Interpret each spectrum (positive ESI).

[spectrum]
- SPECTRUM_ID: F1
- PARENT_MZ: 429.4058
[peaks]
359.029 (int. 8433)
338.342 (int. 10000) C22H44NO+
321.315 (int. 4253) C22H41O+
317.137 (int. 3159)
303.305 (int. 3682) C22H39+
301.142 (int. 3362)
189.016 (int. 2903)
167.056 (int. 4602)
123.117 (int. 3062) C9H15+
114.074 (int. 2905)
111.117 (int. 3062) C8H15+
109.102 (int. 4360) C8H13+
97.102 (int. 4895) C7H13+
95.086 (int. 4434) C7H11+
91.058 (int. 5898)
90.977 (int. 3257)
83.086 (int. 3882) C6H11+
81.071 (int. 3679) C6H9+
Assignment: Ion formula probably C25H53N2O3+. This scan alone may not settle the call. RT = 419 s

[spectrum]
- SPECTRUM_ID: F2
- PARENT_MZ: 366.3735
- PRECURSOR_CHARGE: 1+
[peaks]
326.342 (int. 5078) C21H44NO+
197.060 (int. 4521)
149.133 (int. 3381) C11H17+
135.117 (int. 5405) C10H15+
123.117 (int. 3279) C9H15+
121.102 (int. 4434) C9H13+
114.092 (int. 3289) C6H12NO+
111.117 (int. 5615) C8H15+
109.102 (int. 4785) C8H13+
100.076 (int. 2332) C5H10NO+
97.102 (int. 10000) C7H13+
95.086 (int. 6514) C7H11+
85.102 (int. 3252) C6H13+
83.086 (int. 8828) C6H11+
81.071 (int. 5020) C6H9+
71.086 (int. 4402) C5H11+
69.071 (int. 4524) C5H9+
57.071 (int. 3640) C4H9+
Assignment: Likely formula C24H47NO ([M+H]+, ion C24H48NO+). RT = 419 s

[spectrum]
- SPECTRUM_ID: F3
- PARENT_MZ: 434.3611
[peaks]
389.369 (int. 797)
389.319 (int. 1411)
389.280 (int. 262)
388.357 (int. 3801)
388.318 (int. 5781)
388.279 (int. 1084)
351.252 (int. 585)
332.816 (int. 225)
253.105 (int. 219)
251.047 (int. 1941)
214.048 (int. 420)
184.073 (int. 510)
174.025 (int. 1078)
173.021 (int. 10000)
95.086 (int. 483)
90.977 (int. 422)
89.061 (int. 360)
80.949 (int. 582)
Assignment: Ion formula probably C25H49NNaO3+. Another ion of the same compound would help confirm this. RT = 420 s

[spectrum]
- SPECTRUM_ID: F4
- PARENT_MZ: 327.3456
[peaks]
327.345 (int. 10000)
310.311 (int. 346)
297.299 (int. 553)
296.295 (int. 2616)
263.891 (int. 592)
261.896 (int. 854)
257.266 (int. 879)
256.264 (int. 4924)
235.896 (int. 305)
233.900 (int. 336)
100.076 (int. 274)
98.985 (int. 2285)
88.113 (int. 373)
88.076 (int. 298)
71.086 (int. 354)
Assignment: Low-mass fragments fit 100.076 C5H10NO+, 88.113 C5H14N+, 88.076 C4H10NO+, 71.086 C5H11+. RT = 420 s

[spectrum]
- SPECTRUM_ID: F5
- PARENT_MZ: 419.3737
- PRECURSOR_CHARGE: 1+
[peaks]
374.303 (int. 5493)
292.041 (int. 983)
253.988 (int. 969)
149.081 (int. 1450) C6H13O4+
149.024 (int. 897)
133.086 (int. 1010)
131.070 (int. 2634) C6H11O3+
119.071 (int. 1115) C5H11O3+
101.060 (int. 1090) C5H9O2+
93.055 (int. 1809) C3H9O3+
89.060 (int. 1556)
87.045 (int. 1781) C4H7O2+
85.102 (int. 4109) C6H13+
75.045 (int. 10000) C3H7O2+
71.086 (int. 5205) C5H11+
59.050 (int. 1326) C3H7O+
57.071 (int. 3982) C4H9+
57.034 (int. 4092) C3H5O+
Assignment: [M+H]+ of C24H50O5; a weak lead is 3-(2-hydroxy-3-octadecoxypropoxy)propane-1,2-diol, CCCCCCCCCCCCCCCCCCOCC(O)COCC(O)CO or something close to it. RT = 420 s.
Structure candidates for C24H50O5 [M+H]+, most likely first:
- 3-(2-hydroxy-3-octadecoxypropoxy)propane-1,2-diol, CCCCCCCCCCCCCCCCCCOCC(O)COCC(O)CO: 0.30
- CC(C)CCCCCCCCCCCCCCCOCC(O)COCC(O)CO: 0.23
- CCCCCCC(C)CCCCCCCCCCOCC(O)COCC(O)CO: 0.05
- not listed: 0.42

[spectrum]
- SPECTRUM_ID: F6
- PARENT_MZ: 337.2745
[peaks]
303.305 (int. 1161)
256.264 (int. 10000)
149.133 (int. 1331) C11H17+
135.117 (int. 2078) C10H15+
121.101 (int. 1501) C9H13+
114.092 (int. 1257)
111.117 (int. 1995) C8H15+
111.081 (int. 1018) C7H11O+
109.102 (int. 1667) C8H13+
100.076 (int. 987)
97.102 (int. 3398) C7H13+
95.086 (int. 2140) C7H11+
85.102 (int. 987) C6H13+
83.086 (int. 3484) C6H11+
81.071 (int. 1615) C6H9+
71.086 (int. 1328) C5H11+
69.071 (int. 1738) C5H9+
57.071 (int. 1366) C4H9+
Assignment: The ion is C21H37O3+. RT = 422 s

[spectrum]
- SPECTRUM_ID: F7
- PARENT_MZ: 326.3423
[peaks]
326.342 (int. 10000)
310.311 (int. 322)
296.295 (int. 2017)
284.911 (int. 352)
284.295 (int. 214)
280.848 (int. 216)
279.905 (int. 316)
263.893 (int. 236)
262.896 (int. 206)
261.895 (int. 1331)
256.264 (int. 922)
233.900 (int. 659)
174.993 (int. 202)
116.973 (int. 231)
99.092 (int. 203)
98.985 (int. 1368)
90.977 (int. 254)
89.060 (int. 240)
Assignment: The ion is C21H44NO+. This scan alone may not settle the call. RT = 423 s

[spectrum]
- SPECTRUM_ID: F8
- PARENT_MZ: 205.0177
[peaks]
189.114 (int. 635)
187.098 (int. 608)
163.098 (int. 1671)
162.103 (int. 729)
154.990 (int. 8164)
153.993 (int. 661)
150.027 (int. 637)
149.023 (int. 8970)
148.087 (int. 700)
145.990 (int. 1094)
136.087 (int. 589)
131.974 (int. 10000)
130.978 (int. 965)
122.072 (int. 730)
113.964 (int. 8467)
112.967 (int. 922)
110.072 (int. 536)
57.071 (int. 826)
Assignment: Probably not a sample metabolite as such: iron adduct ion, FeC7H9N4+. RT = 423 s

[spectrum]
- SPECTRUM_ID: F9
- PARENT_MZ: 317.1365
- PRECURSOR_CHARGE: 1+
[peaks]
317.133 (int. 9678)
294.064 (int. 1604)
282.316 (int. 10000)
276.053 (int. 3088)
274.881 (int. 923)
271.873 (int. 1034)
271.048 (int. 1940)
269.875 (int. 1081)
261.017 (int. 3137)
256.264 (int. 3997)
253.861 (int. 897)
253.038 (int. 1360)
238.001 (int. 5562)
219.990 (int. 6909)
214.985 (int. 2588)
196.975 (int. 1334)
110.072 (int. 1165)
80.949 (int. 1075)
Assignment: Low-mass fragments fit 110.072 C5H8N3+. RT = 423 s

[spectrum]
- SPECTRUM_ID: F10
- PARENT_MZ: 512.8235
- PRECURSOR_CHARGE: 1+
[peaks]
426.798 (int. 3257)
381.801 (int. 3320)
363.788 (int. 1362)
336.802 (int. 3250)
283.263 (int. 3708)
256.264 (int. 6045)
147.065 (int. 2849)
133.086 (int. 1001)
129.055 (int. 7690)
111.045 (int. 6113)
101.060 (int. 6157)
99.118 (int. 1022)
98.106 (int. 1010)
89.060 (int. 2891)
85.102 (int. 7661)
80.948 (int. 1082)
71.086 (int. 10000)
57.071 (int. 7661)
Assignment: Low-mass fragments fit 129.055 C6H9O3+, 111.045 C6H7O2+, 101.060 C5H9O2+, 99.118 C7H15+, 89.060 C4H9O2+, 85.102 C6H13+, 71.086 C5H11+. RT = 424 s

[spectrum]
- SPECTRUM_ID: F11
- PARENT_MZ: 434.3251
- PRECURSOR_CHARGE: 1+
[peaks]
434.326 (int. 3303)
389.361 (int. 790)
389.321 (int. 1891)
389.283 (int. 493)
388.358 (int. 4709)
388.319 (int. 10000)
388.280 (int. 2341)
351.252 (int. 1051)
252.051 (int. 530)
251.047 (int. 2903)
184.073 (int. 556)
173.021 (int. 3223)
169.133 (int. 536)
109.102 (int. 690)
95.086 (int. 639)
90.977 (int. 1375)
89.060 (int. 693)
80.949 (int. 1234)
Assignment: Low-mass fragments fit 109.102 C8H13+, 95.086 C7H11+, 89.060 C4H9O2+. RT = 426 s

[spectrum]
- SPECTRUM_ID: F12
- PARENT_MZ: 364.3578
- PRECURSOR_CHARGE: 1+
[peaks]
364.358 (int. 10000) C24H46NO+ precursor
336.802 (int. 639)
282.279 (int. 1443) C18H36NO+
247.242 (int. 884) C18H31+
149.132 (int. 644) C11H17+
135.117 (int. 994) C10H15+
121.102 (int. 654) C9H13+
114.092 (int. 749) C6H12NO+
111.117 (int. 916) C8H15+
109.102 (int. 872) C8H13+
100.113 (int. 3794) C6H14N+
97.102 (int. 1345) C7H13+
95.086 (int. 1056) C7H11+
85.102 (int. 648) C6H13+
83.086 (int. 3376) C6H11+
81.071 (int. 797) C6H9+
71.086 (int. 692) C5H11+
69.071 (int. 785) C5H9+
Assignment: Tentatively the lipid FA 18:1 amide of cyclohexylamine (C24H45NO, [M+H]+). RT = 426 s

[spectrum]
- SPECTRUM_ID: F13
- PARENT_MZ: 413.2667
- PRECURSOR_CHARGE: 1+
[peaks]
413.270 (int. 9629) C24H38NaO4+ precursor
371.163 (int. 4744)
320.259 (int. 2419)
301.141 (int. 10000) C16H22NaO4+
261.895 (int. 2024)
189.016 (int. 5337) C8H6NaO4+
184.073 (int. 1877) C9H12O4+•
171.006 (int. 2727)
135.117 (int. 1633) C10H15+
109.102 (int. 1705) C8H13+
97.102 (int. 2318) C7H13+
95.086 (int. 2905) C7H11+
83.086 (int. 2385) C6H11+
81.071 (int. 1697) C6H9+
80.949 (int. 2649)
72.082 (int. 5127)
71.086 (int. 1782) C5H11+
57.071 (int. 2286) C4H9+
Assignment: [M+Na]+ of C24H38O4; a weak lead is Diisooctyl phthalate, CC(C)CCCCCOC(=O)c1ccccc1C(=O)OCCCCCC(C)C or something close to it. RT = 429 s.
Structure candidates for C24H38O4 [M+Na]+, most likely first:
- Dioctyl Phthalate, CCCCCCCCOC(=O)c1ccccc1C(=O)OCCCCCCCC: 0.23
- Diisooctyl phthalate, CC(C)CCCCCOC(=O)c1ccccc1C(=O)OCCCCCC(C)C: 0.17
- bis(2-methylheptyl) benzene-1,2-dicarboxylate, CCCCCC(C)COC(=O)c1ccccc1C(=O)OCC(C)CCCCC: 0.04
- not listed: 0.56

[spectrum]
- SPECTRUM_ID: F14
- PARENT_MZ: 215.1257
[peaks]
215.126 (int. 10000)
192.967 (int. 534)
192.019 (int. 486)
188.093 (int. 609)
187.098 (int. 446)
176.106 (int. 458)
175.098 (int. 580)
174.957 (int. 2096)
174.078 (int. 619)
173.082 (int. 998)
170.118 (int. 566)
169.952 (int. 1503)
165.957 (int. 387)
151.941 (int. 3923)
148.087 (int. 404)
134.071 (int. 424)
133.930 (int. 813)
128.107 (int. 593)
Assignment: Low-mass fragments fit 148.087 C8H10N3+, 134.071 C7H8N3+. RT = 431 s

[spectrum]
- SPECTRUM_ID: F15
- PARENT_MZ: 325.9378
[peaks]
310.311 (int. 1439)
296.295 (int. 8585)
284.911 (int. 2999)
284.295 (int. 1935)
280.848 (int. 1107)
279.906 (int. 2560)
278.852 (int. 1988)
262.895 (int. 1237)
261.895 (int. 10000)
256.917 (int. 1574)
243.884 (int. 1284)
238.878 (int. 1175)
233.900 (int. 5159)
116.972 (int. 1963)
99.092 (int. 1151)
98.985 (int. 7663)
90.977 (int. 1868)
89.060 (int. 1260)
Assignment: Likely inorganic or metal-containing ion. RT = 435 s

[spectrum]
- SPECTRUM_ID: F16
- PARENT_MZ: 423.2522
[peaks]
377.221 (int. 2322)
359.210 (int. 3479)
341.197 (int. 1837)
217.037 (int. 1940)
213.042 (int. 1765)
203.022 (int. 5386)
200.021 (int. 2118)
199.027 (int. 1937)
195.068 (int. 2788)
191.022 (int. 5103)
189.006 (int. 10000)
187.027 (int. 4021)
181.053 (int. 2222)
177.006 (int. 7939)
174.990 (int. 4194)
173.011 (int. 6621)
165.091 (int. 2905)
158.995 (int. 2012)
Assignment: Not annotated. RT = 435 s

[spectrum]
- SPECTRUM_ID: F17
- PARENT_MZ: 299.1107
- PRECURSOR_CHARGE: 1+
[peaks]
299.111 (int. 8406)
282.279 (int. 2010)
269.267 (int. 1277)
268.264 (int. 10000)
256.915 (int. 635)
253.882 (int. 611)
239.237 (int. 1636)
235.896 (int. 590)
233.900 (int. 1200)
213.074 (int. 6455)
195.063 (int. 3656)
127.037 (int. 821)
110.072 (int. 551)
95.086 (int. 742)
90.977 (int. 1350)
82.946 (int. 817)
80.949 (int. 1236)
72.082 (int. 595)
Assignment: Likely formula C12H20O7 ([M+Na]+, ion C12H20NaO7+). RT = 437 s

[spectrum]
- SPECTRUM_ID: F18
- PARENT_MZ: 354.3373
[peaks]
354.337 (int. 2861) C22H44NO2+ precursor
326.910 (int. 249)
308.900 (int. 1288)
285.010 (int. 366)
276.874 (int. 245)
114.074 (int. 240)
109.102 (int. 269)
97.102 (int. 268)
95.086 (int. 396)
91.058 (int. 674)
89.080 (int. 315)
88.076 (int. 10000) C4H10NO+
85.102 (int. 341)
83.086 (int. 201)
81.071 (int. 228)
71.086 (int. 492) C5H11+
70.066 (int. 160)
57.071 (int. 340)
Assignment: Likely formula C22H43NO2 ([M+H]+, ion C22H44NO2+). RT = 440 s

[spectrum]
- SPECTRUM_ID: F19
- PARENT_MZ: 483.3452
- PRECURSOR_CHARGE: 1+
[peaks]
424.327 (int. 2764)
423.324 (int. 10000) C27H44NaO2+
349.373 (int. 210)
137.133 (int. 757) C10H17+
121.101 (int. 289)
109.102 (int. 288)
107.086 (int. 318)
98.108 (int. 823)
98.102 (int. 219)
95.086 (int. 1075) C7H11+
89.060 (int. 305)
83.011 (int. 3064) C2H4NaO2+
81.071 (int. 1383) C6H9+
80.949 (int. 245)
71.086 (int. 448) C5H11+
57.071 (int. 263)
52.073 (int. 190)
Assignment: Likely formula C29H48O4 ([M+Na]+, ion C29H48NaO4+). RT = 446 s.
Structure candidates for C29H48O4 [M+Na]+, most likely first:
- CCC1C(OC(C)=O)C2C3CCC(C(C)CCC(=O)OC)C3(C)CCC2C2(C)CCCCC12: 0.06
- CC(=O)OC1CCC2(C)C3CCC4(C)C(C(C)CCCC(C)C)CCC4C3CC(=O)C2(O)C1: 0.06
- COC(=O)CCCCC(C)C1CCC2C3CCC4CC(OC(C)=O)CCC4(C)C3CCC12C: 0.06
- not listed: 0.82

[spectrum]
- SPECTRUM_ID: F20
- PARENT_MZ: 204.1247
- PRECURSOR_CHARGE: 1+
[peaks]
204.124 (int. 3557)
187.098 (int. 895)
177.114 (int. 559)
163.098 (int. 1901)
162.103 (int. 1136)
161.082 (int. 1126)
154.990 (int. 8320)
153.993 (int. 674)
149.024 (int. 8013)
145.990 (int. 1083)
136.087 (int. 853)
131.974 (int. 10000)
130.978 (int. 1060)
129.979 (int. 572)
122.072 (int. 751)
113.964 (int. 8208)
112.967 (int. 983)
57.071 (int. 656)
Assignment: Ion formula probably C10H14N5+. This spectrum alone may not be enough to confirm it. Some main peaks are unassigned, so the spectrum may be mixed. RT = 448 s

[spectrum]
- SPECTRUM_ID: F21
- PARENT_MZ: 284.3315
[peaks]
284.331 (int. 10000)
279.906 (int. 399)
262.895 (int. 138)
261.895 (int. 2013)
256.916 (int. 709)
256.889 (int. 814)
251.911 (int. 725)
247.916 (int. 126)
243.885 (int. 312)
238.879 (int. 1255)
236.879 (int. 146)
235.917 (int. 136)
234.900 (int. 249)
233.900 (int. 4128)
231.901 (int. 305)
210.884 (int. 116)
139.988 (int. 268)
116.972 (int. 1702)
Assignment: Likely inorganic or metal-containing ion. RT = 449 s

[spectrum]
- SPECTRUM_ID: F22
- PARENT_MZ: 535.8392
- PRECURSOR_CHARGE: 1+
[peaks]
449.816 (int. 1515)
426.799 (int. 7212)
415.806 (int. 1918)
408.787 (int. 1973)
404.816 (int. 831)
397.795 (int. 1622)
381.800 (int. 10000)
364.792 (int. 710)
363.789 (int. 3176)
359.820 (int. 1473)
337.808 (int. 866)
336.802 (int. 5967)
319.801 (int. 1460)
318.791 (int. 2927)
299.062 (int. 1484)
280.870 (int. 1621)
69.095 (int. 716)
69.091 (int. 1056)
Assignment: Likely inorganic or metal-containing ion. RT = 450 s

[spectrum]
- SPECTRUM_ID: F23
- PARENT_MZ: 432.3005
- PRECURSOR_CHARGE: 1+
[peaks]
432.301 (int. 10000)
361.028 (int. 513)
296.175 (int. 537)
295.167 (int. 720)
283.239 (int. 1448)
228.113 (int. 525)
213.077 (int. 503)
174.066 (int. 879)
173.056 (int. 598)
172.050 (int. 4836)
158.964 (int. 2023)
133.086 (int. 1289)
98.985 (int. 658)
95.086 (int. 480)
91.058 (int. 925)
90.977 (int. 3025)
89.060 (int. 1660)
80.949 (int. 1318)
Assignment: Low-mass fragments fit 133.086 C6H13O3+, 95.086 C7H11+, 89.060 C4H9O2+. RT = 450 s

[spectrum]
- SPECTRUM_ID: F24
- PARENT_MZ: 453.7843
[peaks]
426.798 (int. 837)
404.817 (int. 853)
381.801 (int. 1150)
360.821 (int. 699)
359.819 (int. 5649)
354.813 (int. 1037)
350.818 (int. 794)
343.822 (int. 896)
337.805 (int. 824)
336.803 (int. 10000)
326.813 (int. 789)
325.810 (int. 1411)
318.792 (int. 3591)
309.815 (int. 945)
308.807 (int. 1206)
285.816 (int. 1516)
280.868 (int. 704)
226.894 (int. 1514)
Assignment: Likely inorganic or metal-containing ion. RT = 450 s

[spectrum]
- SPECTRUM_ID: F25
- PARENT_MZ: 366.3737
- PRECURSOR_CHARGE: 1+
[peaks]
366.373 (int. 5825) C24H48NO+ precursor
285.068 (int. 4185)
197.060 (int. 5811)
149.133 (int. 4639) C11H17+
135.117 (int. 4763) C10H15+
123.117 (int. 3452) C9H15+
121.102 (int. 4526) C9H13+
114.092 (int. 3350) C6H12NO+
111.117 (int. 5508) C8H15+
109.102 (int. 6079) C8H13+
97.102 (int. 9580) C7H13+
95.086 (int. 6973) C7H11+
85.102 (int. 4214) C6H13+
83.086 (int. 10000) C6H11+
81.071 (int. 4634) C6H9+
71.086 (int. 4758) C5H11+
69.071 (int. 5508) C5H9+
57.071 (int. 5361) C4H9+
Assignment: Likely formula C24H47NO ([M+H]+, ion C24H48NO+). Likely class: Fatty Acyls. RT = 451 s

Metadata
Organism or sample type: Mus musculus
Mass spectrometer: Q Exactive Plus
Material: cells
Strain: Neuro-2a
Treatment: imidacloprid
Dataset: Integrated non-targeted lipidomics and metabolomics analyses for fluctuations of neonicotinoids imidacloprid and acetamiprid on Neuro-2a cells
